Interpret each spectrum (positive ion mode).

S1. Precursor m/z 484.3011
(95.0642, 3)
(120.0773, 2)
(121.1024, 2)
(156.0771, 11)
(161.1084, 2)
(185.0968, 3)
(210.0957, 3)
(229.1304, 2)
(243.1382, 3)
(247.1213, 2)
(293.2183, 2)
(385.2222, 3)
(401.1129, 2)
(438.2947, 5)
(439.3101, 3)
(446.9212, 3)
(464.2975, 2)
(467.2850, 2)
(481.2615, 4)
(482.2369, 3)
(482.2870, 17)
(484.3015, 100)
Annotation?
Mass differences fit HF to 464.2975, CH2O2 to 438.2947. By mass alone: 121.1024 C9H13+. tR 3.5 min.

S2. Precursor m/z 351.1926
(164.0718, 43) C9H10NO2+
(166.0881, 5) C9H12NO2+
(182.0824, 100) C9H12NO3+
(183.0824, 10) C13H11O+
(194.1181, 9) C11H16NO2+
(213.0978, 4)
(271.0609, 10)
(305.1539, 5)
(334.1540, 4)
(349.1913, 6)
(349.2196, 6)
Annotation?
Likely formula C18H26N2O5 ([M+H]+, ion C18H27N2O5+). A better scan would help confirm this. Estimated probability 0.77. tR 3.5 min.

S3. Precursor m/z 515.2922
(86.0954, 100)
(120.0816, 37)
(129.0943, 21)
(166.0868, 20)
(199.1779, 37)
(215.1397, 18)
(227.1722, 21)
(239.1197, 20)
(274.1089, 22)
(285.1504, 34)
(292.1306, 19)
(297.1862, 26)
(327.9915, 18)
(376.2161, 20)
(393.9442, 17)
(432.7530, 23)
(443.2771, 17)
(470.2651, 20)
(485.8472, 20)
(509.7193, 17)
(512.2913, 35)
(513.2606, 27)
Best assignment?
By mass alone: 120.0816 C8H10N+, 86.0954 C5H12N+. Commonly read as 120.0816 (phenylalanine immonium), 86.0954 (leucine or isoleucine immonium), though other structures fit. tR 3.7 min.

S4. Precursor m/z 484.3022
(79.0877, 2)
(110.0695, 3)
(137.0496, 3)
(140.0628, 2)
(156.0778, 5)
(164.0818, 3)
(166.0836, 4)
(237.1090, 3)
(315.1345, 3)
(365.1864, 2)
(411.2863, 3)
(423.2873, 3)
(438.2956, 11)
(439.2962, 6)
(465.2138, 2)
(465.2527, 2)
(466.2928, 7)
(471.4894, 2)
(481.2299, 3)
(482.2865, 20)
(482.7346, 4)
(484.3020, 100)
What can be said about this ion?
Tentative formulas, best first: C24H42N3O7+, score 0.51. If right, neutral C24H41N3O7, [M+H]+. Assuming C24H42N3O7+: assigned ions: 466.2928 C24H40N3O6+, 438.2956 C23H40N3O5+, 423.2873 C23H39N2O5+, 411.2863 C22H39N2O5+, 237.1090 C8H17N2O6+, 166.0836 C4H12N3O4+, 164.0818 C8H10N3O+, 156.0778 C6H10N3O2+. Mass differences fit H2O to 466.2928, CH2O2 to 438.2956. tR 3.5 min.

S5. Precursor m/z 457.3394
(86.0957, 16) C5H12N+
(147.1135, 13) C6H15N2O2+
(150.0568, 11) C8H8NO2+
(185.1666, 48) C10H21N2O+
(195.1254, 9) C9H15N4O+
(202.0870, 9) C12H12NO2+
(213.1274, 11) C15H17O+
(213.1610, 43) C11H21N2O2+
(245.1888, 59)
(246.1887, 9)
(283.2493, 10) C15H31N4O+
(326.2406, 26)
(327.2505, 9)
(329.1630, 9)
(343.0738, 9)
(413.6744, 9)
(446.2399, 13)
(450.1558, 9)
(455.2057, 14)
(455.2518, 15)
(455.2939, 15)
(457.3438, 100) C23H45N4O5+ precursor
What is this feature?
Tentative composition C23H45N4O5+. A better scan would help confirm this. Estimated probability 0.79. tR 3.4 min.

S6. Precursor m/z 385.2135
(86.0947, 13)
(149.0614, 34) C9H9O2+
(149.1289, 7) C6H17N2O2+
(186.0616, 8)
(190.1584, 8) C13H20N+
(200.1407, 9)
(218.0638, 8)
(220.1327, 67) C13H18NO2+
(228.1523, 8)
(237.1630, 84) C18H21+
(261.1127, 8) C15H17O4+
(301.1591, 9)
(302.2547, 8)
(306.6892, 8)
(338.1413, 8)
(343.1653, 8) C19H23N2O4+ (C3H6 lost)
(370.2284, 9)
(376.1538, 8)
(383.2041, 57)
(383.2386, 25)
(383.2719, 20)
(385.2129, 100) C22H29N2O4+ precursor
What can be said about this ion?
Tentative composition C22H29N2O4+. A better scan would help confirm this. Estimated probability 0.85. tR 3.5 min.

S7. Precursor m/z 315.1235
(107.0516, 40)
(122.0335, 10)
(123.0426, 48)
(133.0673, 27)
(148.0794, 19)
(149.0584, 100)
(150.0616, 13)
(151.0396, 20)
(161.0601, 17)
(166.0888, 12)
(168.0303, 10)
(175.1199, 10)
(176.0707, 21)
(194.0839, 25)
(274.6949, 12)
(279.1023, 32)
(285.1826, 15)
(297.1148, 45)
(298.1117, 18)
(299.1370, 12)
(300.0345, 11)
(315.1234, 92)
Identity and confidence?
Likely formula C18H18O5 ([M+H]+, ion C18H19O5+). tR 3.5 min.

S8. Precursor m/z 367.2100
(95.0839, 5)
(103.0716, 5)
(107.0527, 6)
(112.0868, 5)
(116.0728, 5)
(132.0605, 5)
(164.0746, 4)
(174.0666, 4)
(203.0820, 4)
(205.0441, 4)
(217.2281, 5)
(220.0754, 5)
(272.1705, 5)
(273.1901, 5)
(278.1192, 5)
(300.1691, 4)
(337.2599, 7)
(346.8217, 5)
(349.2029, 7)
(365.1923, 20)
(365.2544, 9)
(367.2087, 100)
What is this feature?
Tentative composition C20H31O6+. A better scan would help confirm this. tR 3.6 min.

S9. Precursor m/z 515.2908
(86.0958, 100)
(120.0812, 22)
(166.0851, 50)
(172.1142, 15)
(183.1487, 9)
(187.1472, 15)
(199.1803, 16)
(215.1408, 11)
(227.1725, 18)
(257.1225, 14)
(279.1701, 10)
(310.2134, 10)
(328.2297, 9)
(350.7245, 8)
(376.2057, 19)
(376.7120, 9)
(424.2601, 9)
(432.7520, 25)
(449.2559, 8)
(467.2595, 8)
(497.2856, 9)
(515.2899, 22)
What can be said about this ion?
By mass alone: 120.0812 C8H10N+, 86.0958 C5H12N+. Commonly read as 120.0812 (phenylalanine immonium), 86.0958 (leucine or isoleucine immonium), though other structures fit. tR 3.6 min.

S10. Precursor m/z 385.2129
(121.0649, 7) C8H9O+
(137.0653, 6)
(141.0772, 5)
(141.1076, 6)
(149.0621, 12)
(160.1403, 5)
(200.1418, 13)
(206.1139, 6)
(209.1014, 8)
(212.1036, 5)
(213.1251, 5) C10H17N2O3+
(219.1449, 7)
(220.1353, 48) C13H18NO2+
(221.1387, 15)
(237.1615, 62) C13H21N2O2+
(265.1626, 5)
(339.1760, 6)
(342.1242, 5)
(383.0768, 8)
(383.2073, 19)
(383.2815, 9)
(385.2140, 100) C22H29N2O4+ precursor
Which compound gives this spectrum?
Tentative composition C22H29N2O4+. Estimated probability 0.60. tR 3.5 min.

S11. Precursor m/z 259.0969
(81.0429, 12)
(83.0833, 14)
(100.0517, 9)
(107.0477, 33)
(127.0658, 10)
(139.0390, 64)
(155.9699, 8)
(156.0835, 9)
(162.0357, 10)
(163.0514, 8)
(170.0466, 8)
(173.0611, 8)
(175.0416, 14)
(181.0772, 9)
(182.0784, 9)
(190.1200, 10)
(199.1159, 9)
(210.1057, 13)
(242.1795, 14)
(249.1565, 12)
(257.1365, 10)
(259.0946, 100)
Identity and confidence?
Ion formula C15H15O4+; adduct and structure open. tR 3.5 min.

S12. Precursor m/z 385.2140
(102.9114, 4)
(110.0711, 4)
(121.0660, 15) C8H9O+
(122.0463, 3) C3H8NO4+
(149.0603, 23) C9H9O2+
(197.1451, 3)
(200.1177, 4)
(200.1397, 10)
(201.1502, 3) C11H21O3+
(220.1353, 46) C13H18NO2+
(221.1382, 6)
(228.1365, 10)
(237.1614, 70) C13H21N2O2+
(238.1624, 11)
(246.0800, 3)
(255.1043, 4)
(261.1271, 3) C19H17O+
(329.1663, 3)
(370.8903, 4)
(375.6750, 4)
(383.2058, 13)
(385.2119, 100)
Best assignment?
Tentative composition C22H29N2O4+. Estimated probability 0.60. tR 3.5 min.

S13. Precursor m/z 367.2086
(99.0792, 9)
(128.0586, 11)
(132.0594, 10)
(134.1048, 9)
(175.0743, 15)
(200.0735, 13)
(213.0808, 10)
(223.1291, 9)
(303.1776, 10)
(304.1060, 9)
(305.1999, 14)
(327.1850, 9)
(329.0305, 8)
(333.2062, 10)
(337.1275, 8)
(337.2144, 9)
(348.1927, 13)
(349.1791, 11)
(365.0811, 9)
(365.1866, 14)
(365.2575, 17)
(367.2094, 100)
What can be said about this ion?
Tentative composition C20H31O6+. A better scan would help confirm this. tR 3.6 min.

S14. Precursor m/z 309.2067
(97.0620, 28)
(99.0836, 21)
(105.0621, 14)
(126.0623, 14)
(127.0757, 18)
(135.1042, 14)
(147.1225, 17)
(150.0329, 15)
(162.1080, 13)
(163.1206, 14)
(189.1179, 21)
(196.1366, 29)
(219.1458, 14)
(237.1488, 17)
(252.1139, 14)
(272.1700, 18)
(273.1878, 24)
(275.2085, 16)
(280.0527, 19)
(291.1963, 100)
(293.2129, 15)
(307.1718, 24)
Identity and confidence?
Tentative formulas, best first: C18H29O4+, score 0.79. If right, neutral C18H28O4, [M+H]+. Assuming C18H29O4+: assigned ions: 291.1963 C18H27O3+, 273.1878 C18H25O2+, 237.1488 C14H21O3+, 127.0757 C7H11O2+. Mass differences fit H2O to 291.1963, 2 H2O to 273.1878. tR 3.6 min.

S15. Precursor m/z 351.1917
(95.0871, 7) C7H11+
(114.0613, 5)
(124.0774, 13) C7H10NO+
(136.0756, 12) C8H10NO+
(155.0759, 5)
(164.0710, 37) C9H10NO2+
(172.1165, 5)
(172.8769, 11)
(182.0829, 100) C9H12NO3+
(187.1469, 6) C14H19+
(215.1694, 6)
(223.0619, 6) C11H11O5+
(248.0997, 7)
(253.2077, 7)
(271.0635, 11)
(313.1744, 5) C15H25N2O5+ (C3H2 lost)
(313.2339, 9)
(316.1969, 5)
(317.1317, 5)
(333.1995, 5)
(349.1787, 9)
(349.2489, 13)
Best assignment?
Likely formula C18H26N2O5 ([M+H]+, ion C18H27N2O5+). A better scan would help confirm this. Estimated probability 0.77. tR 3.5 min.

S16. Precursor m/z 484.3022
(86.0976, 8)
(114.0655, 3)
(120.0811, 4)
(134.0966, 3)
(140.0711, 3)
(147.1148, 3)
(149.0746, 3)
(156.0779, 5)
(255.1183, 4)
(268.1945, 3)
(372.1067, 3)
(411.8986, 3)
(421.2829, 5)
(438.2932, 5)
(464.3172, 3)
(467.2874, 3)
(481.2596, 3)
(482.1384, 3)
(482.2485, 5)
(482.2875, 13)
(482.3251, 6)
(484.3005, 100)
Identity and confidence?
By mass alone: 120.0811 C8H10N+, 114.0655 C4H8N3O+, 86.0976 C5H12N+. Commonly read as 120.0811 (phenylalanine immonium), 86.0976 (leucine or isoleucine immonium), though other structures fit. tR 3.5 min.

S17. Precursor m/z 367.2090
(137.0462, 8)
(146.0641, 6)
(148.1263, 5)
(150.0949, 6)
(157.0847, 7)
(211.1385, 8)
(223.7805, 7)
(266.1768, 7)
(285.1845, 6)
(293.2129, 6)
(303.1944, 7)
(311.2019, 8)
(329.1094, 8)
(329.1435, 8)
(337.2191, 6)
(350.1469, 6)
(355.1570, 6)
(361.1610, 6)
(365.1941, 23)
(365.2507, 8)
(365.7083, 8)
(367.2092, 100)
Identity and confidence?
Tentative composition C20H31O6+. A better scan would help confirm this. tR 3.6 min.

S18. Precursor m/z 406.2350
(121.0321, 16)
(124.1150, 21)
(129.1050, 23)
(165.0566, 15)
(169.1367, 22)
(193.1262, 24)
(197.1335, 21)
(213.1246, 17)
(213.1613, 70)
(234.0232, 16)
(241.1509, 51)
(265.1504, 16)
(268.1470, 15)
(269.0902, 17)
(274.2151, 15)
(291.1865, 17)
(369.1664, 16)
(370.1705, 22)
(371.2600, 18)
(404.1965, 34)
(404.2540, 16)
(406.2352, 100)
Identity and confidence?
Tentative composition C21H32N3O5+. A better scan would help confirm this. tR 3.6 min.

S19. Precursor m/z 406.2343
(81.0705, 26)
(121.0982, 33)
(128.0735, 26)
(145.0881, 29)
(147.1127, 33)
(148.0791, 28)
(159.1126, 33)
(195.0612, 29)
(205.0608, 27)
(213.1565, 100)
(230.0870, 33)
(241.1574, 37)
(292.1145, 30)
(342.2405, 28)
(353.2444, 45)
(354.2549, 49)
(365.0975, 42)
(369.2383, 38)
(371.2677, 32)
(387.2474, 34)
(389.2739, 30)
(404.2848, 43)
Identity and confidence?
Tentative composition C21H32N3O5+. A better scan would help confirm this. Some main peaks are unassigned, so the spectrum may be mixed. tR 3.6 min.

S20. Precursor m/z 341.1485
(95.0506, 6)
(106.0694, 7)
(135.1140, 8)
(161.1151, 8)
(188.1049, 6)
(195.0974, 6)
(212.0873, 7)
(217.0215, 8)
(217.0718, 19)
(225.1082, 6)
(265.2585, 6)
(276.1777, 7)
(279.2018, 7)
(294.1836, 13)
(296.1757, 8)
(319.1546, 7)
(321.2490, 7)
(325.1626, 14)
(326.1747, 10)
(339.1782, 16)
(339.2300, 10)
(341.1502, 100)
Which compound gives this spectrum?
Tentative composition C17H22N2NaO4+. This ion alone may not settle the call. tR 3.5 min.

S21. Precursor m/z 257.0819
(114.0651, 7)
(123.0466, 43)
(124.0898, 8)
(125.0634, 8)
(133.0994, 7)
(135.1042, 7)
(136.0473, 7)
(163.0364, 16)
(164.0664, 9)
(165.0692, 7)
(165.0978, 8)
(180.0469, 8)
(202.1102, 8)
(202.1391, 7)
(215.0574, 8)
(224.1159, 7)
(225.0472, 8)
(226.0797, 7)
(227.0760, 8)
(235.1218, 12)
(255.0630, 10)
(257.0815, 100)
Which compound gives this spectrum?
Tentative composition C15H13O4+. tR 3.6 min.

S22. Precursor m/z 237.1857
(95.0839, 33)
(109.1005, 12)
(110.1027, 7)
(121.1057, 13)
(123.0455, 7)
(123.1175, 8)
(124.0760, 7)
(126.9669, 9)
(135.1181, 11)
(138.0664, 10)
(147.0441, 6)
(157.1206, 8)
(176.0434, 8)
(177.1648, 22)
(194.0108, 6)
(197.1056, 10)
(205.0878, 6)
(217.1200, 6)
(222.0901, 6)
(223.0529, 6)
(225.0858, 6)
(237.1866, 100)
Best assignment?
Tentative composition C15H25O2+. tR 3.5 min.

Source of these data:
Organism: Mus musculus
Instrument: maXis
Study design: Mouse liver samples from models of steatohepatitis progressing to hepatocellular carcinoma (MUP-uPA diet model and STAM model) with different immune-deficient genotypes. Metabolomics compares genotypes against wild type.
Preparation in this study: Extracts of mouse samples analysed by LC-MS on a maXis qTOF; extraction solvent blanks included.
Data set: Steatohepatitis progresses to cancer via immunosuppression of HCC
